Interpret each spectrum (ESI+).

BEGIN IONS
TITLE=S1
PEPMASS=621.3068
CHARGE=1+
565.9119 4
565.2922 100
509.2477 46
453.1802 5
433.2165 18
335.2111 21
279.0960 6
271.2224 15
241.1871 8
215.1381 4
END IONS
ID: Ion formula C33H51O7P2+; adduct and structure open. This scan alone may not settle the call. RT = 30.2 min

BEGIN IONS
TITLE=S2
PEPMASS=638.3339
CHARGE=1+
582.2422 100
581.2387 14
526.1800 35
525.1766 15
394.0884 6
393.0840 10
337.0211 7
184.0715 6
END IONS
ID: Ion formula probably C33H54NO7P2+. Another ion of the same compound would help confirm this. Much of the strong signal is not assigned to this ion. RT = 30.2 min

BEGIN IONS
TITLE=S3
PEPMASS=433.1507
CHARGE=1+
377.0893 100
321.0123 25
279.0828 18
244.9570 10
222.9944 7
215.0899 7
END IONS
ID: Neutral losses: C4H8 to 377.0893. Tentative formulas, best first: C20H25N4O5S+ (score 0.19, explains 66%). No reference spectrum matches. RT = 30.6 min

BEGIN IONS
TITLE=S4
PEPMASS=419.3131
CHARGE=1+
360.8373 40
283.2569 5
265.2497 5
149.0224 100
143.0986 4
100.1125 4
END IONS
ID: C26H43O4+; most likely C26H42O4 as [M+H]+. No structure assigned. RT = 30.9 min.
Assigned peaks: 149.0224: C8H5O3+
Chance of each structure for C26H42O4 [M+H]+: Diisononyl phthalate, CC(C)CCCCCCOC(=O)c1ccccc1C(=O)OCCCCCCC(C)C: 0.18; Octyl decyl phthalate, CCCCCCCCCCOC(=O)c1ccccc1C(=O)OCCCCCCCC: 0.05; 2-O-(5-methylhexyl) 1-O-undecyl benzene-1,2-dicarboxylate, CCCCCCCCCCCOC(=O)c1ccccc1C(=O)OCCCCC(C)C: 0.04; Dinonyl phthalate, CCCCCCCCCOC(=O)c1ccccc1C(=O)OCCCCCCCCC: 0.03; 1-O-dodecyl 2-O-(4-methylpentyl) benzene-1,2-dicarboxylate, CCCCCCCCCCCCOC(=O)c1ccccc1C(=O)OCCCC(C)C: 0.03; none of these: 0.67

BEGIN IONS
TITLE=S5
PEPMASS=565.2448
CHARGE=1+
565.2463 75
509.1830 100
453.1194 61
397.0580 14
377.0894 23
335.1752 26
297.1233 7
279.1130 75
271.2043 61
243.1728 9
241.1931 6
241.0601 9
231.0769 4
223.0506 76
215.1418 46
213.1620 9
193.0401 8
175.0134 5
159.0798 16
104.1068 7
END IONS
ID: Ion formula probably C29H43O7P2+. RT = 31.0 min.
Assigned peaks: 159.0798: C11H11O+; 213.1620: C16H21+; 215.1418: C15H19O+; 223.0506: C11H12O3P+; 231.0769: C10H16O4P+; 241.1931: C18H25+; 243.1728: C17H23O+; 271.2043: C19H27O+; 279.1130: C15H20O3P+; 297.1233: C15H22O4P+; 335.1752: C19H28O3P+; 377.0894: C15H23O7P2+; 397.0580: C17H19O7P2+; 453.1194: C21H27O7P2+; 509.1830: C25H35O7P2+; 565.2463: precursor

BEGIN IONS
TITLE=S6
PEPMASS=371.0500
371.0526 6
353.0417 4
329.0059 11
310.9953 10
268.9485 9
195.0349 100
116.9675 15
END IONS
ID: Reads as metal adduct ion. This scan alone may not settle the call. RT = 31.0 min

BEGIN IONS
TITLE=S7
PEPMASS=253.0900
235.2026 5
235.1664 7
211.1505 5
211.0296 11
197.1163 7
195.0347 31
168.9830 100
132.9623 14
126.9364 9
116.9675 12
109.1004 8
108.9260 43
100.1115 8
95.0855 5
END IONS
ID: Fragments with one fitting formula: 109.1004 C8H13+, 95.0855 C7H11+. No formula scored well. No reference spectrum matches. RT = 31.1 min

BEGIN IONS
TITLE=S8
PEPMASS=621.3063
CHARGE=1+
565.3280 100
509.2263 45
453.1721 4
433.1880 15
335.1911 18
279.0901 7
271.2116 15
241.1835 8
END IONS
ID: Ion formula C33H51O7P2+; adduct and structure open. This scan alone may not settle the call. RT = 31.2 min

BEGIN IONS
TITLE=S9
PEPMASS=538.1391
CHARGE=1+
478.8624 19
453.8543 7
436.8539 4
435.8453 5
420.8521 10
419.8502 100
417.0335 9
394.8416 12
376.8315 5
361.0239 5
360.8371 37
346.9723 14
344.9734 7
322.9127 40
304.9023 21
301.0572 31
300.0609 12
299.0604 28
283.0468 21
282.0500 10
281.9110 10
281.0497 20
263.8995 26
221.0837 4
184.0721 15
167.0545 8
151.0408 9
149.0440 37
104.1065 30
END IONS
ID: Fragments with one fitting formula: 149.0440 C5H9O5+, 104.1065 C5H14NO+. Commonly read as 104.1065 (choline), though other structures fit. No formula scored well. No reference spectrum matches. RT = 31.4 min

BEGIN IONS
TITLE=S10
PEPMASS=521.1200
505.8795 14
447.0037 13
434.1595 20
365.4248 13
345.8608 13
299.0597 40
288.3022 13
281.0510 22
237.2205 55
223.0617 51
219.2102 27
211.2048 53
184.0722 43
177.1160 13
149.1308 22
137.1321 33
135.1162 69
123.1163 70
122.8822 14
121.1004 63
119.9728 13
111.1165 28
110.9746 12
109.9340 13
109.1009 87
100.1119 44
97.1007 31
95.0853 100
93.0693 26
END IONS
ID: Fragments with one fitting formula: 137.1321 C10H17+, 135.1162 C10H15+, 123.1163 C9H15+, 121.1004 C9H13+, 111.1165 C8H15+, 109.1009 C8H13+, 100.1119 C6H14N+, 97.1007 C7H13+, 95.0853 C7H11+, 93.0693 C7H9+. No formula scored well. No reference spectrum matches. RT = 31.4 min

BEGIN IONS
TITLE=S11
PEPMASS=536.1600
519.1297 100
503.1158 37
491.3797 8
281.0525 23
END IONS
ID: Reads as siloxane background ion. This scan alone may not settle the call. RT = 31.5 min

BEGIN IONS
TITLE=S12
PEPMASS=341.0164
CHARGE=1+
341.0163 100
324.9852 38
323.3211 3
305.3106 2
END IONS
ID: Tentative formulas, best first: C10H15O9P2+ (score 0.38, explains 61%). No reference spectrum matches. RT = 32.1 min

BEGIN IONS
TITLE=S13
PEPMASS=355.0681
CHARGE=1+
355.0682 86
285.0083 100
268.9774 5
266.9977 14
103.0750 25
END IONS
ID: Reads as siloxane background ion. RT = 32.1 min

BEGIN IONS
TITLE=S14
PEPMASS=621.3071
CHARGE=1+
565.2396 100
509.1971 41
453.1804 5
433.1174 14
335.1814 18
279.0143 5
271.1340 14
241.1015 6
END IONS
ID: Ion formula C33H51O7P2+; adduct and structure open. This scan alone may not settle the call. Much of the strong signal is not assigned to this ion. RT = 32.3 min

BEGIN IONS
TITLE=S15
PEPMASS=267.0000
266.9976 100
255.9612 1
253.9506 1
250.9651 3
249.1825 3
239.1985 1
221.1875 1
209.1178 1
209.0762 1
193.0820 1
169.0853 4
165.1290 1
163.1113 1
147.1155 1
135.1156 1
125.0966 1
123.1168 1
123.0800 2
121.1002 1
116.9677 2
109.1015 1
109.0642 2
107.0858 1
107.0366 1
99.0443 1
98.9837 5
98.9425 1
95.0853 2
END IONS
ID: No formula scored well. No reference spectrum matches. RT = 32.4 min

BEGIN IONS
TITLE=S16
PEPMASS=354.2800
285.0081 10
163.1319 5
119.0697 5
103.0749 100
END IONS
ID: Fragments with one fitting formula: 103.0749 C5H11O2+. No formula scored well. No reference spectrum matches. RT = 32.5 min

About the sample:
Sample origin: Mus musculus
MS platform: LTQ Orbitrap Velos
Method: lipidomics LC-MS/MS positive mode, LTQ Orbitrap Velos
Material: lung
Time: 2 days
Project: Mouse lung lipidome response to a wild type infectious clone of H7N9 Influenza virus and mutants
Tags: omics, lipidomics, H7N9
MassIVE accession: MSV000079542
